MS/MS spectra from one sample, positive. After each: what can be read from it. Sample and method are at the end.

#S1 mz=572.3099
237.2216:100[C16H29O+] 311.2584:89[C19H35O3+] 219.2110:62[C16H27+] 121.1013:37[C9H13+] 329.2690:34[C19H37O4+] 135.1169:34[C10H15+] 81.0701:26[C6H9+] 95.0857:24[C7H11+] 255.2323:21[C16H31O2+] 123.1169:20[C9H15+] 149.1326:17[C11H17+] 109.1014:15[C8H13+] 83.0857:15[C6H11+] 97.1013:13[C7H13+] 107.0856:12[C8H11+] 93.0700:11[C7H9+] 137.1327:10[C10H17+] 163.1482:9[C12H19+] 97.0650:7[C6H9O+] 111.0804:6[C7H11O+] 79.0546:6[C6H7+] 191.0012:5[C6H7O5S+] 537.2736:5[C25H45O10S+ (loss of H2O + NH3)] 111.1171:5[C8H15+] 125.0962:4[C8H13O+] 139.1120:4[C9H15O+]
Interpretation: Probably SQMG 16:1, C25H46O11S, as [M+NH4]+. Confidence 0.79. Retention 621 s.

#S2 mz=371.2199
371.2208:100[C21H32NaO4+ precursor] 268.2638:28 109.1013:13[C8H13+] 95.0857:12[C7H11+] 107.0858:11[C8H11+] 81.0702:11[C6H9+] 133.1015:10[C10H13+] 121.1015:10[C9H13+] 145.1012:10[C11H13+] 119.0859:8[C9H11+] 339.1973:8 93.0702:8[C7H9+] 105.0701:7[C8H9+] 157.1017:7[C12H13+] 353.2133:7 149.0963:7[C10H13O+] 151.1120:7[C10H15O+] 109.0650:7[C7H9O+] 171.1170:7[C13H15+] 147.1171:6[C11H15+] 123.0809:6[C8H11O+] 135.0806:5[C9H11O+] 197.1331:5[C15H17+ (loss of C6H15NaO4)] 311.2011:5[C21H27O2+ (loss of H5NaO2)] 91.0543:5[C7H7+] 111.0807:5[C7H11O+] 173.1327:5[C13H17+ (loss of C8H15NaO4)] 137.0962:5[C9H13O+] 97.0651:5[C6H9O+] 187.1120:5[C13H15O+ (loss of C8H17NaO3)] 121.0652:5[C8H9O+] 143.0860:5[C11H11+] 321.1859:5 95.0494:4[C6H7O+] 185.1332:4[C14H17+ (loss of C7H15NaO4)] 159.0805:4[C11H11O+]
Interpretation: Likely formula C21H32O4 ([M+Na]+, ion C21H32NaO4+). Confidence 0.89. Retention 622 s.

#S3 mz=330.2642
217.1438:100[C11H21O4+ (loss of C7H15N)] 169.1048:77 139.1119:76[C9H15O+ (loss of C9H21NO3)] 121.1013:55[C9H13+] 229.1260:33 91.0544:21[C7H7+] 149.0963:20[C10H13O+ (loss of C8H23NO3)] 270.1890:19 81.0702:18[C6H9+] 246.1526:17 97.1013:16[C7H13+] 211.1696:15[C13H23O2+ (loss of C5H13NO2)] 95.0857:14[C7H11+] 93.0700:14[C7H9+] 199.1327:10[C11H19O3+ (loss of C7H17NO)] 135.1171:10[C10H15+ (loss of C8H21NO4)] 131.0857:10[C10H11+ (loss of C8H25NO4)] 107.0857:9[C8H11+] 175.1486:9[C13H19+ (loss of C5H17NO4)] 243.1963:9[C14H27O3+ (loss of C4H9NO)] 239.2008:9[C15H27O2+ (loss of C3H9NO2)] 186.1315:9 149.0237:8 193.1589:8 111.1169:8[C8H15+] 97.0650:7[C6H9O+] 281.2132:7 79.0545:7[C6H7+] 127.0578:7 109.1014:6[C8H13+] 167.1069:6[C10H15O2+ (loss of C8H21NO2)] 171.1380:6[C10H19O2+ (loss of C8H17NO2)] 102.0913:6 119.0855:6[C9H11+] 83.0858:5[C6H11+] 133.1013:5[C10H13+ (loss of C8H23NO4)]
Interpretation: Likely formula C18H32O4 ([M+NH4]+, ion C18H36NO4+). Confidence 0.86. Retention 624 s.

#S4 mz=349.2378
89.0599:100 85.1014:99[C6H13+] 133.0861:37 317.2110:25[C20H29O3+ (loss of CH4O)] 81.0702:25[C6H9+] 107.0856:24[C8H11+] 93.0700:22[C7H9+] 95.0857:22[C7H11+] 349.2347:21[C21H33O4+ precursor] 145.1014:21[C11H13+] 83.0858:20[C6H11+] 119.0855:20[C9H11+] 133.1011:19[C10H13+] 121.1012:18[C9H13+] 105.0700:17[C8H9+] 135.0806:15[C9H11O+] 171.1167:15[C13H15+ (loss of C8H18O4)] 91.0543:15[C7H7+] 157.1013:15[C12H13+ (loss of C9H20O4)] 109.1012:15[C8H13+] 183.1171:14[C14H15+ (loss of C7H18O4)] 131.0856:14[C10H11+] 79.0545:14[C6H7+] 143.0856:14[C11H11+] 147.1167:13[C11H15+] 149.1329:13[C11H17+] 159.1169:12[C12H15+ (loss of C9H18O4)] 161.0959:12[C11H13O+ (loss of C10H20O3)] 187.1115:11[C13H15O+ (loss of C8H18O3)] 123.0804:11[C8H11O+] 135.1170:10[C10H15+] 147.0808:10[C10H11O+] 173.1328:10[C13H17+ (loss of C8H16O4)] 185.1323:10[C14H17+ (loss of C7H16O4)] 169.1012:10[C13H13+ (loss of C8H20O4)] 201.1272:10[C14H17O+ (loss of C7H16O3)]
Interpretation: Likely formula C21H32O4 ([M+H]+, ion C21H33O4+). Confidence 0.87. Retention 627 s.
Structure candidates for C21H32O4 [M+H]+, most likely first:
Alfadolone, CC12CC(=O)C3C(CCC4CC(O)CCC43C)C1CCC2C(=O)CO 27%
C=C1C2CCC3(C(O)CC4C5(C)CCCC4(C(OC)OC5)C3C2)C1O 5%
other 68%

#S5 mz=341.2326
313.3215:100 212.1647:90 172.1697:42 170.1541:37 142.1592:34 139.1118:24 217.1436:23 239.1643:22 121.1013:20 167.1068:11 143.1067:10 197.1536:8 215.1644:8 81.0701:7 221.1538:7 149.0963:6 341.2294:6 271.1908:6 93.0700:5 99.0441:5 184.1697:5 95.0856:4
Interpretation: Tentative composition C19H33O5+. A better scan would help confirm this. Some main peaks are unassigned, so the spectrum may be mixed. Retention 628 s.

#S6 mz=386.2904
217.1438:100[C11H21O4+ (loss of C10H19NO)] 313.3216:68 143.1069:67[C8H15O2+] 139.1119:64[C9H15O+] 212.1647:59[C12H22NO2+ (loss of C9H18O3)] 121.1013:49[C9H13+] 341.3169:32 271.1908:29[C15H27O4+ (loss of C6H13NO)] 239.1643:29[C14H23O3+ (loss of C7H17NO2)] 142.1594:18 149.0964:17[C10H13O+] 172.1698:16[C10H22NO+] 81.0702:15[C6H9+] 170.1541:15[C10H20NO+] 167.1067:13[C10H15O2+] 277.1801:12 199.1329:11[C11H19O3+ (loss of C10H21NO2)] 93.0700:10[C7H9+] 95.0857:9[C7H11+] 97.0650:9[C6H9O+] 131.0858:9[C10H11+] 221.1534:8 107.0858:8[C8H11+] 171.1380:7[C10H19O2+] 97.1013:7[C7H13+] 111.1169:6[C8H15+] 197.1527:5 133.1011:5[C10H13+] 109.1013:5[C8H13+] 79.0544:5[C6H7+] 119.0856:5[C9H11+] 215.1642:5[C12H23O3+ (loss of C9H17NO2)]
Interpretation: Tentative composition C21H40NO5+. Confidence 0.82. Retention 628 s.

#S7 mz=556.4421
89.0599:100[C4H9O2+] 133.0861:71[C6H13O3+] 371.2281:38[C16H35O9+ (loss of C12H27N)] 177.1124:22[C8H17O4+]
Interpretation: Likely Octaethylene glycol monododecyl ether, CCCCCCCCCCCCOCCOCCOCCOCCOCCOCCOCCOCCO or a close isomer (C28H58O9, [M+NH4]+). Confidence 0.75. Retention 628 s.
Structure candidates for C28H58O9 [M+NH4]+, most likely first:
Octaethylene glycol monododecyl ether, CCCCCCCCCCCCOCCOCCOCCOCCOCCOCCOCCOCCO 75%
other 25%

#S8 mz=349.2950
89.0599:100 85.1014:49[C6H13+] 83.0857:9[C6H11+] 131.1068:9[C7H15O2+] 87.0442:8[C4H7O2+] 81.0701:8[C6H9+] 93.0700:8[C7H9+] 87.0806:8[C5H11O+] 103.0754:7[C5H11O2+] 131.0859:7[C10H11+] 107.0856:7[C8H11+] 95.0857:7[C7H11+] 274.1206:7 121.1014:6[C9H13+] 133.1011:6[C10H13+] 135.0808:6[C9H11O+] 317.2113:6 145.1014:6[C11H13+] 183.1171:6 119.0856:5[C9H11+] 299.2010:5 79.0545:5[C6H7+] 159.1176:5[C12H15+ (loss of C7H26O5)] 91.0542:5[C7H7+] 143.0855:5 85.0652:5[C5H9O+] 105.0703:5[C8H9+] 161.0961:5 229.2167:4[C14H29O2+ (loss of C5H12O3)] 169.1012:4 147.1169:4[C11H15+] 149.0965:4[C10H13O+] 313.2161:4 157.1016:4 109.1012:4[C8H13+] 97.1011:4[C7H13+]
Interpretation: Likely formula C19H40O5 ([M+H]+, ion C19H41O5+). A better scan would help confirm this. Confidence 0.90. Retention 629 s.
Structure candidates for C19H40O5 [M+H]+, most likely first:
2-[2-[2-(2-undecoxyethoxy)ethoxy]ethoxy]ethanol, CCCCCCCCCCCOCCOCCOCCOCCO 30%
2-[2-[2-[2-(3-methyldecoxy)ethoxy]ethoxy]ethoxy]ethanol, CCCCCCCC(C)CCOCCOCCOCCOCCO 5%
2-[2-[2-[2-(2-methyldecoxy)ethoxy]ethoxy]ethoxy]ethanol, CCCCCCCCC(C)COCCOCCOCCOCCO 4%
2-[2-[2-[2-(9-methyldecoxy)ethoxy]ethoxy]ethoxy]ethanol, CC(C)CCCCCCCCOCCOCCOCCOCCO 3%
2-[2-[2-[2-(4-methyldecoxy)ethoxy]ethoxy]ethoxy]ethanol, CCCCCCC(C)CCCOCCOCCOCCOCCO 3%
other 55%

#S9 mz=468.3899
89.0599:100 283.1754:69[C12H27O7+ (loss of C12H27N)] 133.0861:67 177.1123:18 195.1228:5[C8H19O5+] 239.1490:4[C10H23O6+]
Interpretation: Likely formula C24H50O7 ([M+NH4]+, ion C24H54NO7+). Confidence 0.84. Retention 629 s.
Structure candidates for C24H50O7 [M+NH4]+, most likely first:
Hexaethylene glycol monododecyl ether, CCCCCCCCCCCCOCCOCCOCCOCCOCCOCCO 29%
CCCCCCCCCCC(C)OCCOCCOCCOCCOCCOCCO (in silico) 5%
other 66%

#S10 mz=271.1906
133.1013:100[C10H13+ (loss of C5H14O4)] 211.1484:75 121.1013:50[C9H13+ (loss of C6H14O4)] 149.0962:50[C10H13O+ (loss of C5H14O3)] 95.0858:46[C7H11+ (loss of C8H16O4)] 139.1123:36[C9H15O+ (loss of C6H12O3)] 197.1330:35 213.1270:35 169.1016:33[C13H13+ (loss of C2H14O4)] 229.1586:32 215.1071:30 197.1536:30[C12H21O2+ (loss of C3H6O2)] 217.1440:30[C11H21O4+ (loss of C4H6)] 167.1068:29[C10H15O2+ (loss of C5H12O2)] 183.1167:28[C14H15+ (loss of CH12O4)] 119.0858:27[C9H11+ (loss of C6H16O4)] 151.0758:27 253.1596:27 145.1013:26[C11H13+ (loss of C4H14O4)] 159.1169:26[C12H15+ (loss of C3H12O4)] 239.1651:25[C14H23O3+ (loss of CH4O)] 81.0702:25[C6H9+ (loss of C9H18O4)] 163.1120:25 171.1169:23[C13H15+ (loss of C2H12O4)] 93.0701:23[C7H9+ (loss of C8H18O4)] 187.1113:23[C13H15O+ (loss of C2H12O3)] 185.1328:22[C14H17+ (loss of CH10O4)] 109.1014:22[C8H13+ (loss of C7H14O4)] 157.1016:21[C12H13+ (loss of C3H14O4)] 161.0965:21 239.1428:21 107.0856:21[C8H11+ (loss of C7H16O4)] 225.1633:20 131.0859:20[C10H11+ (loss of C5H16O4)] 173.0963:20[C12H13O+ (loss of C3H14O3)] 243.1752:20
Interpretation: Tentative composition C15H27O4+. Confidence 0.83. Retention 630 s.

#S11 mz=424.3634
239.1492:100[C10H23O6+ (loss of C12H27N)] 89.0599:94 133.0861:76 177.1124:12 151.0967:7[C6H15O4+] 195.1230:5[C8H19O5+]
Interpretation: Likely Laureth-5, CCCCCCCCCCCCOCCOCCOCCOCCOCCO or a close isomer (C22H46O6, [M+NH4]+). Confidence 0.78. Retention 631 s.
Structure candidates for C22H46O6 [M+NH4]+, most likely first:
Laureth-5, CCCCCCCCCCCCOCCOCCOCCOCCOCCO 49%
CCCCCCCCCCC(C)OCCOCCOCCOCCOCCO 17%
CCCCCCCCCC(CC)OCCOCCOCCOCCOCCO 9%
CCCCCCCC(CCCC)OCCOCCOCCOCCOCCO 4%
other 21%

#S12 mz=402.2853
141.0912:100[C8H13O2+] 169.1226:32[C10H17O2+] 265.1802:31 237.1488:22 95.0857:10[C7H11+] 109.0650:10[C7H9O+] 99.0442:8[C5H7O2+] 149.1328:6[C11H17+] 297.2067:5[C17H29O4+ (loss of C4H11NO2)] 245.1749:5[C13H25O4+ (loss of C8H15NO2)] 81.0702:4[C6H9+] 269.1751:4[C15H25O4+ (loss of C6H15NO2)]
Interpretation: Likely formula C21H36O6 ([M+NH4]+, ion C21H40NO6+). Confidence 0.88. Retention 631 s.

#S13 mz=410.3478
89.0599:100 133.0862:59 239.1492:41[C10H23O6+ (loss of C11H25N)] 93.0701:32[C7H9+] 393.3203:30 121.1016:27[C9H13+] 131.0855:26[C10H11+] 79.0544:25[C6H7+] 329.2122:25 81.0702:25[C6H9+] 105.0698:24[C8H9+] 95.0859:21[C7H11+] 151.1119:20[C10H15O+] 149.0966:20[C10H13O+] 119.0857:19[C9H11+] 133.1015:18[C10H13+] 85.1014:18[C6H13+] 107.0857:17[C8H11+] 91.0542:17[C7H7+] 145.1015:17[C11H13+] 117.0701:16[C9H9+] 143.0858:15[C11H11+] 161.0960:15[C11H13O+] 135.0804:14[C9H11O+] 123.0804:14[C8H11O+] 145.0857:14[C7H13O3+] 125.0959:13[C8H13O+] 195.1217:13 129.0700:13[C10H9+] 97.0648:13[C6H9O+] 183.1174:13 109.1013:12[C8H13+] 187.1117:12 171.1017:11[C9H15O3+] 147.0806:11[C10H11O+] 173.0963:11
Interpretation: Tentative composition C21H48NO6+. Confidence 0.57. Retention 632 s.
Structure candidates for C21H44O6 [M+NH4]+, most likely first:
2-[2-[2-[2-(2-undecoxyethoxy)ethoxy]ethoxy]ethoxy]ethanol, CCCCCCCCCCCOCCOCCOCCOCCOCCO 29%
other 71%

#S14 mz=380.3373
195.1229:100[C8H19O5+ (loss of C12H27N)] 219.1382:88 187.1119:73 145.1013:64[C11H13+] 89.0598:61 169.1014:42 133.0860:38 159.1170:33[C12H15+] 97.0649:29[C6H9O+] 131.0856:22[C10H11+] 183.1170:19 117.0700:17[C9H9+] 143.0856:17 229.1227:16 299.2009:15 105.0700:15[C8H9+] 281.1903:15 313.2164:14 119.0857:14[C9H11+] 157.1013:14 91.0543:14[C7H7+] 201.1274:12 185.1325:12 141.0699:12 133.1010:11[C10H13+] 171.1169:11 129.0699:10 185.0963:10 197.1327:10 331.2270:10 211.1120:10 239.1796:10 93.0700:10[C7H9+] 81.0701:10[C6H9+] 107.0856:9[C8H11+] 79.0545:9[C6H7+]
Interpretation: Likely 3,6,9,12-Tetraoxatetracosan-1-ol, CCCCCCCCCCCCOCCOCCOCCOCCO or a close isomer (C20H42O5, [M+NH4]+). Confidence 0.70. Retention 633 s.
Structure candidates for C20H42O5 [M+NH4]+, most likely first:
3,6,9,12-Tetraoxatetracosan-1-ol, CCCCCCCCCCCCOCCOCCOCCOCCO 10%
2-[2-[2-(2-dodecan-2-yloxyethoxy)ethoxy]ethoxy]ethanol, CCCCCCCCCCC(C)OCCOCCOCCOCCO 4%
other 86%

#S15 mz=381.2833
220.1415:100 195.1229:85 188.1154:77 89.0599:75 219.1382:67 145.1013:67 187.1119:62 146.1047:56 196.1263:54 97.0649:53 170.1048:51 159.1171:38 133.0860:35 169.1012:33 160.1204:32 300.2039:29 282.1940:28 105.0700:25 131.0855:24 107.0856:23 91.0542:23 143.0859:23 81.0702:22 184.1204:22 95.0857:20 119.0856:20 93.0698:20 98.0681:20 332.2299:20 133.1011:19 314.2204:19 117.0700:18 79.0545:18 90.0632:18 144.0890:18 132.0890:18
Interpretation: Likely formula C22H34O4 ([M+NH4]+, ion C22H38NO4+). The selected precursor is its M+1 isotope peak. Confidence 0.82. Retention 633 s.

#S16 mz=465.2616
311.2586:100[C19H35O3+ (loss of C3H7O5P)] 155.0107:44[C3H8O5P+] 98.9844:18[H4O4P+] 81.0702:16[C6H9+] 95.0857:15[C7H11+] 465.2606:14[C22H42O8P+ precursor] 121.1014:13[C9H13+] 447.2509:12[C22H40O7P+ (loss of H2O)] 385.2927:11 83.0858:10[C6H11+] 135.1169:10[C10H15+] 97.1013:8[C7H13+] 109.1013:7[C8H13+] 237.2226:6 93.0700:6[C7H9+] 107.0855:6[C8H11+] 136.9997:6[C3H6O4P+] 123.1170:5[C9H15+] 79.0545:5[C6H7+] 149.1328:4[C11H17+]
Interpretation: Tentative composition C22H42O8P+. Confidence 0.81. Retention 633 s.

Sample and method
Source given for the study: Ocean Environmental Samples
Acquired on: Q Exactive
Study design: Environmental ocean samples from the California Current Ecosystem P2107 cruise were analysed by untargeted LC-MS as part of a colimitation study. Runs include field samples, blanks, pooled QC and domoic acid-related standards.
Run details: method: Q Exactive
Project: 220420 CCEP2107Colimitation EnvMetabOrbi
Keywords: Ocean
